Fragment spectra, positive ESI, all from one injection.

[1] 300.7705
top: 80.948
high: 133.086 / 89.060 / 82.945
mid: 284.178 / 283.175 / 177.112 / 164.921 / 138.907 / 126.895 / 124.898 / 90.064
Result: Reads as inorganic or metal-containing ion. Elutes at 0.6 min.

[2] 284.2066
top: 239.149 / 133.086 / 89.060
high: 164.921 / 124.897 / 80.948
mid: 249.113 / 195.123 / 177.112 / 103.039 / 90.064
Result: Precursor loses C2H7N to 239.149. Peaks explained: 239.149 C10H23O6+, 89.060 C4H9O2+. Ion C12H30NO6+, likely [M+NH4]+ of C12H26O6; structure open. Elutes at 0.7 min.

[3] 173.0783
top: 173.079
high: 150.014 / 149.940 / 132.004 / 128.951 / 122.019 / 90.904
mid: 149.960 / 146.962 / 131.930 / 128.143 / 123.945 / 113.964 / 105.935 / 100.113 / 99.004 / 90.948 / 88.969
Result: Reads as inorganic or metal-containing ion. A better scan would help confirm this. Elutes at 1.0 min.

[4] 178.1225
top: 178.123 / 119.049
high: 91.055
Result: Precursor loses C3H9N to 119.049. The ion is C11H16NO+. Elutes at 1.1 min.
Structure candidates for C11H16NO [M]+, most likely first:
0.28 trimethyl(phenacyl)azanium, C[N+](C)(C)CC(=O)c1ccccc1
0.18 (2-formylphenyl)methyl-trimethylazanium, C[N+](C)(C)Cc1ccccc1C=O
0.13 [(E)-2-(4-hydroxyphenyl)ethenyl]-trimethylazanium, C[N+](C)(C)C=Cc1ccc(O)cc1
0.05 trimethyl-(4-methylbenzoyl)azanium, Cc1ccc(C(=O)[N+](C)(C)C)cc1
0.36 other

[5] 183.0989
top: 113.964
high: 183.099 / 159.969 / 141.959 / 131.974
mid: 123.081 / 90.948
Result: Tentative composition C6H11N6O+. The call may need more than this one scan. Much of the strong signal is not assigned to this ion. Elutes at 2.4 min.

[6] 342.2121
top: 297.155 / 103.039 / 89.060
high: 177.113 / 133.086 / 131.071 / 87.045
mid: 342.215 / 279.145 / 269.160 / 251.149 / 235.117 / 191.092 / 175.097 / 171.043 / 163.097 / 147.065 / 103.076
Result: Precursor loses C2H7N to 297.155, C3H9NO2 to 251.149. [M+NH4]+ of C14H28O8; a weak lead is CCOC(=O)COCCOCCOCCOCCOCCO or something close to it. Elutes at 3.0 min.
Structure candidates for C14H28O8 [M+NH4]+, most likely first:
0.42 CCOC(=O)COCCOCCOCCOCCOCCO
0.58 other

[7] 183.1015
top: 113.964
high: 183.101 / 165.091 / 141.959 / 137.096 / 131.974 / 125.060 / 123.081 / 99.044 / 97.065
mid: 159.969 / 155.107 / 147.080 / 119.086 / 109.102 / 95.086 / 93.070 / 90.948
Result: Precursor loses H2O to 165.091, CO to 155.107, CH2O2 to 137.096, C2H4O2 to 123.081. Fragments: 165.091 C10H13O2+, 125.060 C7H9O2+, 99.044 C5H7O2+. Ion C10H15O3+, likely [M+H]+ of C10H14O3; structure open. Elutes at 3.1 min.

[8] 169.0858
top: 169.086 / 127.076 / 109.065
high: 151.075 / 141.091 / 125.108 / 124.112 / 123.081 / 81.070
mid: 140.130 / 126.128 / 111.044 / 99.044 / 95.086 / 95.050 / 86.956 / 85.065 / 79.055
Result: Precursor loses H2O to 151.075, C2H2O to 127.076, CH2O2 to 123.081, C2H4O2 to 109.065. Ion C9H13O3+, likely [M+H]+ of C9H12O3; structure open. A better scan would help confirm this. Elutes at 3.1 min.
Structure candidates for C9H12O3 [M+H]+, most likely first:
0.06 3-methyl-4,7-dioxooct-2-enal, CC(=O)CCC(=O)C(C)=CC=O
0.04 3-acetyl-4-methylhex-3-ene-2,5-dione, CC(=O)C(C)=C(C(C)=O)C(C)=O
0.04 4-acetylhept-3-ene-2,6-dione, CC(=O)C=C(CC(C)=O)C(C)=O
0.04 CC(=O)C1=C(C)OC2OCCC12
0.82 other

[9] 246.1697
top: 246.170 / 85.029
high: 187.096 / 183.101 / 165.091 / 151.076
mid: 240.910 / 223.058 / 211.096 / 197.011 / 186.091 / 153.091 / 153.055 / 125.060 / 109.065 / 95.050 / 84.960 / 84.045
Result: Precursor loses C3H9N to 187.096. Tentative composition C12H24NO4+. Elutes at 3.2 min.

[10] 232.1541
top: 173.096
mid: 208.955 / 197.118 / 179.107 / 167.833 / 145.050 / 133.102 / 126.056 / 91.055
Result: Tentative composition C11H22NO4+. The call may need more than this one scan. Much of the strong signal is not assigned to this ion. Elutes at 3.7 min.

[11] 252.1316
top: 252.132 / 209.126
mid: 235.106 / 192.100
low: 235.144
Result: Precursor loses NH3 to 235.106, HNCO to 209.126. Peaks explained: 235.106 C10H16N2NaO3+, 209.126 C9H18N2NaO2+, 192.100 C9H15NNaO2+. Tentative composition C10H19N3NaO3+. Elutes at 3.8 min.

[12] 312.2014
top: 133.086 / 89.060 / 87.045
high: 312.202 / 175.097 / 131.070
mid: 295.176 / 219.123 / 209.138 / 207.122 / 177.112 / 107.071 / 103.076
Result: Assigned ions: 133.086 C6H13O3+, 89.060 C4H9O2+, 87.045 C4H7O2+. Ion C13H30NO7+, likely [M+NH4]+ of C13H26O7; structure open. Elutes at 3.9 min.
Structure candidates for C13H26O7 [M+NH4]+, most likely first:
0.29 COCCOCCOCCOCCOCCC(=O)OC
0.04 OCCOCCOCCOCCOCCOCC1CO1
0.04 COCCOCCOCCOCCOCCOCC=O
0.63 other

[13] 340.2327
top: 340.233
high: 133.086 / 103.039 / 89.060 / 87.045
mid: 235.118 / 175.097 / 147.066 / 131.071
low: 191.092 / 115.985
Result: Tentative composition C15H34NO7+. Another ion of the same compound would help confirm this. Elutes at 3.9 min.

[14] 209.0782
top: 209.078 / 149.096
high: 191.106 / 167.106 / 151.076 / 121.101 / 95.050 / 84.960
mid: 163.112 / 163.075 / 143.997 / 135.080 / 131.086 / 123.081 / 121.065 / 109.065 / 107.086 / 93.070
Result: Fragment formulas: 151.076 C9H11O2+, 123.081 C8H11O+, 95.050 C6H7O+. Tentative composition C9H14NaO4+. Much of the strong signal is not assigned to this ion. Elutes at 4.0 min.

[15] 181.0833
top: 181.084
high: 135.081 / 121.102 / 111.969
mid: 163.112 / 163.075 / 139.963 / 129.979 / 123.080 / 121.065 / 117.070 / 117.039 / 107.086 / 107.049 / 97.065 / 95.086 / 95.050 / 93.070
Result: Tentative composition C8H14NaO3+. The call may need more than this one scan. Elutes at 4.2 min.

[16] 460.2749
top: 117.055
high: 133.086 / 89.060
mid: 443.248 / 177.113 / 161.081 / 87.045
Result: Assigned ions: 117.055 C5H9O3+, 89.060 C4H9O2+. [M+NH4]+ of C19H38O11, probably COC(=O)COCCOCCOCCOCCOCCOCCOCCOCCO. Likely class: Carboxylic acids and derivatives. Elutes at 4.5 min.
Structure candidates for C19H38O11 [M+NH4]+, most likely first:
0.74 COC(=O)COCCOCCOCCOCCOCCOCCOCCOCCO
0.05 O=C(O)CCOCCOCCOCCOCCOCCOCCOCCOCCO
0.21 other

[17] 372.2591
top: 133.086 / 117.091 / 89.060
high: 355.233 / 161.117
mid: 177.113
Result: [M+NH4]+ of C16H34O8, probably CCOCCOCCOCCOCCOCCOCCOCCO. Likely class: Organooxygen compounds. Elutes at 4.5 min.
Structure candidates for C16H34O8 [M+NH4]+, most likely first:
0.71 CCOCCOCCOCCOCCOCCOCCOCCO
0.29 other

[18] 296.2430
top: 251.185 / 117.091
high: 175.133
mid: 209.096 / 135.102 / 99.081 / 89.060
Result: Precursor loses C2H7N to 251.185. [M+NH4]+ of C14H30O5; best candidate, uncertain: CCOCC(C)OCC(C)OCC(C)OCC(C)O. Likely class: Organooxygen compounds. Elutes at 4.6 min.
Structure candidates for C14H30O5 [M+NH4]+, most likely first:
0.62 CCOCC(C)OCC(C)OCC(C)OCC(C)O
0.06 2-[2-[2-(2-ethoxypropoxy)propoxy]propoxy]propan-1-ol, CCOC(C)COC(C)COC(C)COC(C)CO
0.32 other

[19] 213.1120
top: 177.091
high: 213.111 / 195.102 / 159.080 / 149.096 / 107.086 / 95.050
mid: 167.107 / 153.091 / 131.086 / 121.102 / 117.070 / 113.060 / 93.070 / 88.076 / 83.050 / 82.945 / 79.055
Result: Precursor loses H2O to 195.102, 2 H2O to 177.091, 3 H2O to 159.080, CH2O2 + H2O to 149.096. Main product ions: 195.102 C11H15O3+, 177.091 C11H13O2+, 149.096 C10H13O+. Ion C11H17O4+, likely [M+H]+ of C11H16O4; structure open. Elutes at 4.6 min.

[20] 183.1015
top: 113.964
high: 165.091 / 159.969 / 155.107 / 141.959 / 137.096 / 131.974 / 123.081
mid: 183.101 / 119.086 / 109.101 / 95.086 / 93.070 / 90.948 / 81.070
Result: Precursor loses H2O to 165.091, CO to 155.107, CH2O2 to 137.096, C2H4O2 to 123.081. Fragment formulas: 165.091 C10H13O2+, 155.107 C9H15O2+, 137.096 C9H13O+, 123.081 C8H11O+, 119.086 C9H11+, 95.086 C7H11+. Ion C10H15O3+, likely [M+H]+ of C10H14O3; structure open. Much of the strong signal is not assigned to this ion. Elutes at 4.7 min.

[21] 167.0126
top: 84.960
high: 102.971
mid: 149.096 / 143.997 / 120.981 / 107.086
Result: Reads as inorganic or metal-containing ion. Elutes at 4.7 min.

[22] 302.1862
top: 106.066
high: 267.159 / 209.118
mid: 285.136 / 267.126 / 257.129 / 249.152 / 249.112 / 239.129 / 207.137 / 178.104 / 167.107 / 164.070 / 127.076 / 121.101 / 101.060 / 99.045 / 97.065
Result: Low-mass fragments fit 127.076 C7H11O2+, 121.101 C9H13+, 106.066 C7H8N+, 101.060 C5H9O2+, 99.045 C5H7O2+. Ranked ion formulas (unconfirmed): C17H24N3O2+ 0.44. Elutes at 5.0 min.

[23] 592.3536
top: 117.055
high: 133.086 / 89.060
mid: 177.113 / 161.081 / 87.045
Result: [M+NH4]+ of C25H50O14, probably COC(=O)COCCOCCOCCOCCOCCOCCOCCOCCOCCOCCOCCO. Likely class: Carboxylic acids and derivatives. Elutes at 5.1 min.
Structure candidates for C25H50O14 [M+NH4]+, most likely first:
0.74 COC(=O)COCCOCCOCCOCCOCCOCCOCCOCCOCCOCCOCCO
0.26 other

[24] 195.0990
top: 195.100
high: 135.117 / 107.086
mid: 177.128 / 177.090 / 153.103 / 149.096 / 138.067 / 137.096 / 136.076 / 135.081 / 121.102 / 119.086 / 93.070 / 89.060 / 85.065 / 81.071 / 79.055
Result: Tentative composition C9H16NaO3+. The call may need more than this one scan. Elutes at 5.2 min.

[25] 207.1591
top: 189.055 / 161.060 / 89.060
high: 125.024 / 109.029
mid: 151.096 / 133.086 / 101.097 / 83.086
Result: Tentative composition C10H23O4+. Elutes at 5.3 min.

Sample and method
MS platform: Q Exactive
This injection: run type: blank
Data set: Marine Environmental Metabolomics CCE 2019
